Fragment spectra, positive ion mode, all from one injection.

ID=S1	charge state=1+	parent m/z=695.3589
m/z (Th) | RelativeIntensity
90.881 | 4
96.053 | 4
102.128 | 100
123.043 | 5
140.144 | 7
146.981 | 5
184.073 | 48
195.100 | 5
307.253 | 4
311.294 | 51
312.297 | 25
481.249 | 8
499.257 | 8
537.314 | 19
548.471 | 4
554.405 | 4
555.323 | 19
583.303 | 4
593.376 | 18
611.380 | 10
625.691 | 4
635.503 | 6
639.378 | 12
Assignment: Fragments with one fitting formula: 140.144 C9H18N+, 102.128 C6H16N+. No confident formula. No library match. Retention time: 29.7 min.

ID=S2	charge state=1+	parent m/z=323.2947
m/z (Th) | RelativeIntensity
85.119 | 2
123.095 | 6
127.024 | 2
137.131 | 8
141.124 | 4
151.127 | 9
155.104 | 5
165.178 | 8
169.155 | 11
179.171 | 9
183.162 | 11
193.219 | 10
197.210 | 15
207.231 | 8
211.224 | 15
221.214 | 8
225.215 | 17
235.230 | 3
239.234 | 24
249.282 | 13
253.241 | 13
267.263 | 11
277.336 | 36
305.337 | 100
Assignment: Ion formula C21H39O2+; adduct and structure open. This scan alone may not settle the call. Some main peaks are unassigned, so the spectrum may be mixed. Retention time: 29.9 min.

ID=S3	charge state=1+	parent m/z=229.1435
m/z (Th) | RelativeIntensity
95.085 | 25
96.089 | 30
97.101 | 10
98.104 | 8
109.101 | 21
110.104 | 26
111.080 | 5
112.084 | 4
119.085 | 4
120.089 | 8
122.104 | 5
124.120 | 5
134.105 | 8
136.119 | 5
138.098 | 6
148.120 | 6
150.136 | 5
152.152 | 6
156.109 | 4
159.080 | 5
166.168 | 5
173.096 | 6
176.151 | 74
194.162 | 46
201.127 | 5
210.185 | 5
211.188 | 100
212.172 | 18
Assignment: Tentative composition C12H21O4+. This spectrum alone may not be enough to confirm it. Some main peaks are unassigned, so the spectrum may be mixed. Retention time: 29.9 min.

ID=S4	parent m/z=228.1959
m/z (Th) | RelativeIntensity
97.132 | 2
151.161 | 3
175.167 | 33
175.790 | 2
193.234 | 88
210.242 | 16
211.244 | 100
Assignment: Tentative composition C13H26NO2+. Some main peaks are unassigned, so the spectrum may be mixed. Retention time: 29.9 min.

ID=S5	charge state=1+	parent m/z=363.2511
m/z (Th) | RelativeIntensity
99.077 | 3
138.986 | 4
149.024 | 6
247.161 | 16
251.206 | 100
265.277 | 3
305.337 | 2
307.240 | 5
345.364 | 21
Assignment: Ion formula C20H36NaO4+; adduct and structure open. This scan alone may not settle the call. Retention time: 29.9 min.

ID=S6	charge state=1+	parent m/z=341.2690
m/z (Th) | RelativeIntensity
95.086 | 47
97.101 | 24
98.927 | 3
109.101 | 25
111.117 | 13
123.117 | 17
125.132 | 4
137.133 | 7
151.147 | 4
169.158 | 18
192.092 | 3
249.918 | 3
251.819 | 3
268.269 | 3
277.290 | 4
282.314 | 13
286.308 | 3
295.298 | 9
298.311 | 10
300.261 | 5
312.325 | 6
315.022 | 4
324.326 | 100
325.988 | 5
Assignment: Ion formula C20H37O4+; adduct and structure open. Class: Fatty Acyls. This ion alone may not settle the call. Retention time: 29.9 min.
Annotated peaks: m/z 95.086 C7H11+ | m/z 97.101 C7H13+ | m/z 109.101 C8H13+ | m/z 111.117 C8H15+ | m/z 123.117 C9H15+ | m/z 137.133 C10H17+ | m/z 169.158 C11H21O+

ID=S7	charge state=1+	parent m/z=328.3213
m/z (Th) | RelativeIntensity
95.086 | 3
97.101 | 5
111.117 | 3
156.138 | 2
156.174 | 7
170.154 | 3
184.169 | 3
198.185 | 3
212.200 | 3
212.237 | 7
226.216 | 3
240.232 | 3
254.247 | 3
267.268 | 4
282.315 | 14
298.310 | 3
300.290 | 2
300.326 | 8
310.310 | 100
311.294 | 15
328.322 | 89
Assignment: Likely NAE 18:0, CCCCCCCCCCCCCCCCCC(=O)NCCO or a close isomer (C20H41NO2, [M+H]+). Retention time: 30.0 min.
Chance of each structure for C20H41NO2 [M+H]+: 0.17 NAE 18:0, CCCCCCCCCCCCCCCCCC(=O)NCCO | 0.83 other
Annotated peaks: m/z 97.101 C7H13+ | m/z 156.174 C10H22N+ | m/z 212.237 C14H30N+ | m/z 267.268 C18H35O+ loss of C2H7NO | m/z 282.315 C19H40N+ loss of CH2O2 | m/z 300.326 C19H42NO+ loss of CO | m/z 310.310 C20H40NO+ loss of H2O | m/z 311.294 C20H39O2+ loss of NH3 | m/z 328.322 C20H42NO2+ precursor

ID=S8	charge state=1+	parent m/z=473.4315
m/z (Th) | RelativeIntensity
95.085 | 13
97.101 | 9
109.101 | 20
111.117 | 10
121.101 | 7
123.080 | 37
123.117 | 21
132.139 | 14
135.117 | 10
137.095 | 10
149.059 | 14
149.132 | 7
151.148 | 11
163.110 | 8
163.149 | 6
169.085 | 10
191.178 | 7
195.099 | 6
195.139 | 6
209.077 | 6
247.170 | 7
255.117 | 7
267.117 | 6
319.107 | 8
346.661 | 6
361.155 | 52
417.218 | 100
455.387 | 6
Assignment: Fragments with one fitting formula: 163.149 C12H19+, 151.148 C11H19+, 135.117 C10H15+, 132.139 C7H18NO+, 123.117 C9H15+, 121.101 C9H13+, 111.117 C8H15+, 109.101 C8H13+, 97.101 C7H13+, 95.085 C7H11+. No confident formula. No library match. Retention time: 30.1 min.

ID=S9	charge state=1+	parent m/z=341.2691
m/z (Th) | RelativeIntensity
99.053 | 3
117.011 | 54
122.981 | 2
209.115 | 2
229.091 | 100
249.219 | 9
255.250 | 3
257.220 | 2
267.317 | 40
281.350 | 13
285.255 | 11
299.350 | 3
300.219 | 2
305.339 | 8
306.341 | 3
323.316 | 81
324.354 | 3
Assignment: Tentative composition C20H37O4+. This ion alone may not settle the call. Some main peaks are unassigned, so the spectrum may be mixed. Retention time: 30.2 min.

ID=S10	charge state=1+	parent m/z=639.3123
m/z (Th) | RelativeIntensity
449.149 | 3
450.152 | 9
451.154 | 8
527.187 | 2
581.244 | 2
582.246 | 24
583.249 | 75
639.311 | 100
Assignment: Tentative composition C44H39N4O+. Retention time: 30.3 min.
Annotated peaks: m/z 451.154 C30H19N4O+ | m/z 583.249 C40H31N4O+ loss of C4H8 | m/z 639.311 C44H39N4O+ precursor

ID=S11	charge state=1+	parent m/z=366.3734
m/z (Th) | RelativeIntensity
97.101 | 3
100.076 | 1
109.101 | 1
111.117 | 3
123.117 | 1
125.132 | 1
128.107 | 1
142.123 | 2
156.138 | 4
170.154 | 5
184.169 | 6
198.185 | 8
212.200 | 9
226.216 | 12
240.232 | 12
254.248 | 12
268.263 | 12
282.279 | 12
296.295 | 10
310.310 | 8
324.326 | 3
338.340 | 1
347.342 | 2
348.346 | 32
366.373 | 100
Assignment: Ion formula C24H48NO+; adduct and structure open. Retention time: 30.3 min.
Annotated peaks: m/z 97.101 C7H13+ | m/z 111.117 C8H15+ | m/z 142.123 C8H16NO+ | m/z 156.138 C9H18NO+ | m/z 170.154 C10H20NO+ | m/z 184.169 C11H22NO+ | m/z 198.185 C12H24NO+ | m/z 212.200 C13H26NO+ | m/z 226.216 C14H28NO+ | m/z 240.232 C15H30NO+ | m/z 254.248 C16H32NO+ | m/z 268.263 C17H34NO+ loss of C7H14 | m/z 282.279 C18H36NO+ loss of C6H12 | m/z 296.295 C19H38NO+ loss of C5H10 | m/z 310.310 C20H40NO+ loss of C4H8 | m/z 324.326 C21H42NO+ loss of C3H6 | m/z 366.373 C24H48NO+ precursor

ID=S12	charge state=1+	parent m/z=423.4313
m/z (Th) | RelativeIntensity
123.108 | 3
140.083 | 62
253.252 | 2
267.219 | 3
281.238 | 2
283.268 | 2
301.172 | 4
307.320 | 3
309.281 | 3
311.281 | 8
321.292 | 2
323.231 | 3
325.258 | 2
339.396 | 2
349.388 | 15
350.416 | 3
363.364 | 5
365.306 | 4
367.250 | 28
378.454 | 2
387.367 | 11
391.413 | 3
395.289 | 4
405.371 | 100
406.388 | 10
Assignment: Ion formula C27H55N2O+; adduct and structure open. This scan alone may not settle the call. Some main peaks are unassigned, so the spectrum may be mixed. Retention time: 30.4 min.

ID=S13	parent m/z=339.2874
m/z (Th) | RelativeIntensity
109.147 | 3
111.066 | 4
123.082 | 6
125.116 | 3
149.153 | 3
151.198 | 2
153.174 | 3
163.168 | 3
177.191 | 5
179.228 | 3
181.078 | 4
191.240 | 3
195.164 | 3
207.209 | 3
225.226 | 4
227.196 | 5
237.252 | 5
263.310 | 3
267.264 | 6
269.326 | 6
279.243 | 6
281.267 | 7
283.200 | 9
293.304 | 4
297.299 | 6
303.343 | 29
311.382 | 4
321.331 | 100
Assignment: Ion formula C21H39O3+; adduct and structure open. This scan alone may not settle the call. Retention time: 30.4 min.

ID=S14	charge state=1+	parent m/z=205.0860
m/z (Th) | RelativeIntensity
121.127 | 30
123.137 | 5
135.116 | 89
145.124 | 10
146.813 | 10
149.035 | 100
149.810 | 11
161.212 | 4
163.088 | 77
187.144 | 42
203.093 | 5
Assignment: Ion formula C12H13O3+; adduct and structure open. This scan alone may not settle the call. Some main peaks are unassigned, so the spectrum may be mixed. Retention time: 30.5 min.

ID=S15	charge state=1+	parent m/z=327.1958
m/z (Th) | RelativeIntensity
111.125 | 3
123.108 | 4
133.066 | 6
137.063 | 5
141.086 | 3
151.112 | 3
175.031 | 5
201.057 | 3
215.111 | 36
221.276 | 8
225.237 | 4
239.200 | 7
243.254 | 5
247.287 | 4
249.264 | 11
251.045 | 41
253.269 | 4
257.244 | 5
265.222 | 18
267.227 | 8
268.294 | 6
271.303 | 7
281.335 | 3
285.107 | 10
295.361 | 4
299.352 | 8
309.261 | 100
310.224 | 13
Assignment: Ion formula C21H27O3+; adduct and structure open. This scan alone may not settle the call. Retention time: 30.6 min.

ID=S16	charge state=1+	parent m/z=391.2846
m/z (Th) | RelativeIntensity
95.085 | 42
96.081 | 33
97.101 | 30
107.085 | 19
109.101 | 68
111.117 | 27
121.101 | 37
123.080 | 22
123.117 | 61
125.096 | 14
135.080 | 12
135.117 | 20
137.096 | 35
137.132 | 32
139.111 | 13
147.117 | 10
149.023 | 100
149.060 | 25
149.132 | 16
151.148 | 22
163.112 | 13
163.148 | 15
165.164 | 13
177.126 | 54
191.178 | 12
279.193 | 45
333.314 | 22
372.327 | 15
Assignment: Tentative composition C24H39O4+. Retention time: 30.6 min.
Annotated peaks: m/z 95.085 C7H11+ | m/z 97.101 C7H13+ | m/z 107.085 C8H11+ | m/z 109.101 C8H13+ | m/z 111.117 C8H15+ | m/z 121.101 C9H13+ | m/z 123.080 C8H11O+ | m/z 123.117 C9H15+ | m/z 125.096 C8H13O+ | m/z 135.080 C9H11O+ | m/z 135.117 C10H15+ | m/z 137.096 C9H13O+ | m/z 137.132 C10H17+ | m/z 139.111 C9H15O+ | m/z 147.117 C11H15+ | m/z 149.023 C8H5O3+ | m/z 149.060 C9H9O2+ | m/z 149.132 C11H17+ | m/z 151.148 C11H19+ | m/z 163.112 C11H15O+ | m/z 163.148 C12H19+ | m/z 165.164 C12H21+ | m/z 191.178 C14H23+

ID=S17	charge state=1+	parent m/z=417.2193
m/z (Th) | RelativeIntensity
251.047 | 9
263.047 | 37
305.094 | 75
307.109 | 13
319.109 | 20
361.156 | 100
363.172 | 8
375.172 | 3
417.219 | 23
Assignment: Mass differences fit C4H8 to 361.156. Tentative formulas, best first: C24H34O4P+ 0.22. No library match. Retention time: 30.7 min.

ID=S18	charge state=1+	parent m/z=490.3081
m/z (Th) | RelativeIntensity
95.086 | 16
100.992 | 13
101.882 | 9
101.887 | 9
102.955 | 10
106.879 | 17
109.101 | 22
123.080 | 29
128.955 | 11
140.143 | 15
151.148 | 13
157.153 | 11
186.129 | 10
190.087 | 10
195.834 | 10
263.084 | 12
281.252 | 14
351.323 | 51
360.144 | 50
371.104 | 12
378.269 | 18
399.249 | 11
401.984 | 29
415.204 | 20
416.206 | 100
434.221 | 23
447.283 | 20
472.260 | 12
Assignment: Fragments with one fitting formula: 151.148 C11H19+, 140.143 C9H18N+, 109.101 C8H13+, 95.086 C7H11+. No confident formula. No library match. Retention time: 30.8 min.

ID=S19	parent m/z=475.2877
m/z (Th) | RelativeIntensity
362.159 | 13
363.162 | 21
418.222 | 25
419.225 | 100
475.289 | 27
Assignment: Mass differences fit C4H8 to 419.225. Tentative formulas, best first: C24H43O9+ 0.15. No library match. Retention time: 30.9 min.

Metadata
Organism or sample type: Homo sapiens
Mass spectrometer: LTQ Orbitrap Velos
Time: 36 h
Treatment: mock infection (control)
Method: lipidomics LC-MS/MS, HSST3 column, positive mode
Material: primary lung fibroblasts
Title: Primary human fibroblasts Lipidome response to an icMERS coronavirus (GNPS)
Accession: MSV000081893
